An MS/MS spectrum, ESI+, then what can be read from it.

Scan(Title=1, Pepmass=326.2472, Mz=[159.068, 160.071, 168.075, 172.075, 173.084, 184.077, 185.081, 221.104, 227.125, 326.245], I=[448, 54, 66, 260, 54, 248, 152, 62, 51, 999], label=["", "", "", "C11H10NO+", "", "C12H10NO+", "", "", "", "C22H32NO+ (precursor)"])
Ion C22H32NO+, likely [M+H]+ of C22H31NO; structure open. RT = 339 s.
Structure candidates for C22H31NO [M+H]+, most likely first: 3-[(E)-dodec-1-enyl]-2-methyl-1H-quinolin-4-one, CCCCCCCCCCC=Cc1c(C)[nH]c2ccccc2c1=O: 8% | 2-[(E)-tridec-4-enyl]-1H-quinolin-4-one, CCCCCCCCC=CCCCc1cc(=O)c2ccccc2[nH]1: 7% | CCCCCCCC1CC1CCCc1cc(=O)c2ccccc2[nH]1 (in silico): 3% | not listed: 82%

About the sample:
Organism: Pseudomonas aeruginosa
Instrument: microTOF LC
This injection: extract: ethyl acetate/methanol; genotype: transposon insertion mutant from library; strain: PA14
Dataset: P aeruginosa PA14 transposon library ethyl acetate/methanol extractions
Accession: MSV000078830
